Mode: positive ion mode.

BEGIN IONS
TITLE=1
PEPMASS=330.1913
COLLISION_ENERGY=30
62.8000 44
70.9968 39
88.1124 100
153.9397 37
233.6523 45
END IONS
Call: Tentative composition C16H28NO6+. A better scan would help confirm this. Some main peaks are unassigned, so the spectrum may be mixed. The spectrum may be mixed. Retention 4.7 min.

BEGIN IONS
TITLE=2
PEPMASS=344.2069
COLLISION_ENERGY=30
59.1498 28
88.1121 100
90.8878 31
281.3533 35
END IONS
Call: Tentative composition C17H30NO6+. A better scan would help confirm this. The spectrum may be mixed. Retention 4.7 min.
Peak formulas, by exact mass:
  88.1121 C5H14N+

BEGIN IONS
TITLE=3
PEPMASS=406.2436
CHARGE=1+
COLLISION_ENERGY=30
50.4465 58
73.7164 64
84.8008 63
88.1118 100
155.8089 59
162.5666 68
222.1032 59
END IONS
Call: Tentative composition C19H36NO8+. A better scan would help confirm this. Some main peaks are unassigned, so the spectrum may be mixed. Retention 4.7 min.

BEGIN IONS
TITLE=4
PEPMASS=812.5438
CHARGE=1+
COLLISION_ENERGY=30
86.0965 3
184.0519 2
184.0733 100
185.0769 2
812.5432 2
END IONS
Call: Tentative composition C44H79NO10P+. Likely class: Glycerophospholipids. Retention 4.7 min.
Peak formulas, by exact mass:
  812.5432 C44H79NO10P+ precursor
  184.0733 C5H15NO4P+

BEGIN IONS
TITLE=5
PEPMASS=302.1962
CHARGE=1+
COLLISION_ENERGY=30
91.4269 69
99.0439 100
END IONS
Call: Tentative composition C15H28NO5+. A better scan would help confirm this. Retention 4.7 min.
Peak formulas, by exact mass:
  99.0439 C5H7O2+

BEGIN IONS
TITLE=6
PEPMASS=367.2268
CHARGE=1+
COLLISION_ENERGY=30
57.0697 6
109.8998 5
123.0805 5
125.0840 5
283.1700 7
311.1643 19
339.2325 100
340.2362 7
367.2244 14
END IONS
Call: Ion formula C24H31O3+; adduct and structure open. The spectrum may be mixed. Retention 4.7 min.

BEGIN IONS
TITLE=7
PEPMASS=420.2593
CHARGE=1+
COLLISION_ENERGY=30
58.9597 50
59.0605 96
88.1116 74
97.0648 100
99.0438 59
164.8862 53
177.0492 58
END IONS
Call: Tentative composition C20H38NO8+. A better scan would help confirm this. Retention 4.7 min.

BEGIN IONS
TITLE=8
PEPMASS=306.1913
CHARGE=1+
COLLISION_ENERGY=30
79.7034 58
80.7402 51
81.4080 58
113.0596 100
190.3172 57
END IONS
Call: Tentative composition C14H28NO6+. A better scan would help confirm this. Some main peaks are unassigned, so the spectrum may be mixed. Retention 4.7 min.

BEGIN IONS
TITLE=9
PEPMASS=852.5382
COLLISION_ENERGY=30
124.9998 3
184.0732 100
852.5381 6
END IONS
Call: Tentative composition C46H79NO11P+. Likely class: Glycerophospholipids. Retention 4.7 min.
Peak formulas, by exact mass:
  852.5381 C46H79NO11P+ precursor
  184.0732 C5H15NO4P+

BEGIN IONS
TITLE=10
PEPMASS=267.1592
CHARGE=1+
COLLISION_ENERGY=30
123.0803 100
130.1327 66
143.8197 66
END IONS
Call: Tentative composition C15H23O4+. The spectrum may be mixed. Retention 4.7 min.

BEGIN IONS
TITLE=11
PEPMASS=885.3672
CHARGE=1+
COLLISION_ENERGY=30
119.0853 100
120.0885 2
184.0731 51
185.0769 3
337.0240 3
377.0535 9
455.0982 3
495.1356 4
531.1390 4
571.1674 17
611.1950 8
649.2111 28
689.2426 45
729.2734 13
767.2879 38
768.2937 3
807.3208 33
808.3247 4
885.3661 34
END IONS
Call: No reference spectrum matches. No confident formula. Mass differences fit C6H6 to 807.3208. Low-mass fragments fit 119.0853 C9H11+. Retention 4.7 min.

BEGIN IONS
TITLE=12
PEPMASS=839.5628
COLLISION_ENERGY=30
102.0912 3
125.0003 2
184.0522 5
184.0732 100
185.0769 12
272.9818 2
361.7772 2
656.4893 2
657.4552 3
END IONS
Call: Tentatively PC(MonoMe(11,3)/MonoMe(11,3)), CCCc1cc(C)c(CCCCCCCCCCC(=O)OCC(COP(=O)(O)OCC[N+](C)(C)C)OC(=O)CCCCCCCCCCc2oc(CCC)cc2C)o1 or a related isomer (C46H81NO10P, [M]+). Likely class: Glycerophospholipids. What was isolated is the M+1 isotope of that ion. Retention 4.7 min.

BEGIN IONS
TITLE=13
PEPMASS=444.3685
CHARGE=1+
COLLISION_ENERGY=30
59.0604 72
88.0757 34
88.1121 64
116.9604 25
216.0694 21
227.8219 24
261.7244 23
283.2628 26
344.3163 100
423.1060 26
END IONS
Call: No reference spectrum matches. No confident formula. Low-mass fragments fit 88.1121 C5H14N+, 88.0757 C4H10NO+, 59.0604 C2H7N2+. The spectrum may be mixed. Retention 4.7 min.

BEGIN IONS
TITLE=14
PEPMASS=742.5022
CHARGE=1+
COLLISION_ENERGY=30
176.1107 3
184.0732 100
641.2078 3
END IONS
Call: Likely the lipid PC 32:4;O (C40H72NO9P, [M+H]+). Retention 4.7 min.
Peak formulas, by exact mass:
  184.0732 C5H15NO4P+

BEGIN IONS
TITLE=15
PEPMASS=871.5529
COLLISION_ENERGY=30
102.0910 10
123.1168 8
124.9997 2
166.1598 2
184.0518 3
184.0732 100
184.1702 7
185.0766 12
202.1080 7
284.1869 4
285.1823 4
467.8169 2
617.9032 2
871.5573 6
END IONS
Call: Tentative composition C46H81NO12P+. What was isolated is the M+1 isotope of that ion. Retention 4.7 min.

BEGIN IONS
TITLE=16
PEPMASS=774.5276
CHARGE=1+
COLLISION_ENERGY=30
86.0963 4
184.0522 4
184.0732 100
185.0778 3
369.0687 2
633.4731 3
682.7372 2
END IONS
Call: A weak lead: PS 35:2, C41H76NO10P, [M+H]+. Retention 4.7 min.
Peak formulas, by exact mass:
  184.0732 C5H15NO4P+
  86.0963 C5H12N+

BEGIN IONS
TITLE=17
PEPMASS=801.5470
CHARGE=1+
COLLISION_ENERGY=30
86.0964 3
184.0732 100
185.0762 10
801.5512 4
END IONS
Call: Tentative composition C43H79NO10P+. Retention 4.7 min.

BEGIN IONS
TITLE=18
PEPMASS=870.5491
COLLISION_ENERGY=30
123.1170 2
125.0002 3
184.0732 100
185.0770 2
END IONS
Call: Tentative composition C46H81NO12P+. Retention 4.7 min.
Ranked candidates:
  CCCCCC(O)C=CC1C(=O)CC(O)C1CCCCCCC(=O)OC(COC(=O)CCCCCCCCc1oc(CCC)c(C)c1C)COP(=O)(O)OCC[N+](C)(C)C as [M+H]+, p=15%
  CCCCCC(O)C=CC1C(=O)CC(O)C1CCCCCCC(=O)OCC(COP(=O)(O)OCC[N+](C)(C)C)OC(=O)CCCCCCCCc1oc(CCC)c(C)c1C as [M+H]+, p=8%
  CCC=CCC(C=CC1C2CC(OO2)C1CC=CCCCC(=O)OC(COC(=O)CCCCCCCC=CCCCCCCCC)COP(=O)([O-])OCC[N+](C)(C)C)OO as [M+H]+, p=3%
  not listed, p=74%
Peak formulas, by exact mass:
  184.0732 C5H15NO4P+

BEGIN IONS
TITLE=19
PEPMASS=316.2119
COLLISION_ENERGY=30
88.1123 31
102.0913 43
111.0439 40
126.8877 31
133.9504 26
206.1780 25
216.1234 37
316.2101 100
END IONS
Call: Ion formula C16H30NO5+; adduct and structure open. A better scan would help confirm this. The spectrum may be mixed. Retention 4.7 min.
Peak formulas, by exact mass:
  316.2101 C16H30NO5+ precursor
  216.1234 C10H18NO4+
  111.0439 C6H7O2+
  102.0913 C5H12NO+
  88.1123 C5H14N+

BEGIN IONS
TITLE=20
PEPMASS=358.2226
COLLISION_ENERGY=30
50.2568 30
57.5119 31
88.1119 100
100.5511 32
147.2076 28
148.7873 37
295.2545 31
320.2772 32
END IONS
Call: Tentative composition C18H32NO6+. A better scan would help confirm this. Some main peaks are unassigned, so the spectrum may be mixed. The spectrum may be mixed. Retention 4.7 min.

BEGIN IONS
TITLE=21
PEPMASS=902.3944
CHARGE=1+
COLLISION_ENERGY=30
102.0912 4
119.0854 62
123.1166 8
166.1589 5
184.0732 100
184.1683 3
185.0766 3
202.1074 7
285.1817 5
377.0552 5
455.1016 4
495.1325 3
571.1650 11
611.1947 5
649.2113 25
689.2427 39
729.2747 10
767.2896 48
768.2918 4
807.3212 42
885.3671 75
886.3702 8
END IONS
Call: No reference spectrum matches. No confident formula. Mass differences fit NH3 to 885.3671. Low-mass fragments fit 166.1589 C11H20N+, 123.1166 C9H15+, 119.0854 C9H11+. Retention 4.7 min.

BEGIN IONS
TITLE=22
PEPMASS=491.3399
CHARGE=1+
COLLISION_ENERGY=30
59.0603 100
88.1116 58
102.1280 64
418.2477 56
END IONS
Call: Tentative composition C28H48N2O3P+. Another ion of the same compound would help confirm this. Retention 4.7 min.
Peak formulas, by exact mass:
  102.1280 C6H16N+
  88.1116 C5H14N+
  59.0603 C2H7N2+

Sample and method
Sample origin: Caenorhabditis elegans
Mass spectrometer: Thermo Orbitrap ID-X Tribrid
Sample: material: whole worms (day 1 adults); medium: NGM plates with OP50, 51 mM NaCl; time: day 1 adult; method: positive mode lipidomics, C18; genotype: osm-8(dr170) mutant; chromatography: Reversed phase; Thermo Accucore Vanquish C18+ UHPLC (100 x 2.1mm, 1.5um)
Dataset: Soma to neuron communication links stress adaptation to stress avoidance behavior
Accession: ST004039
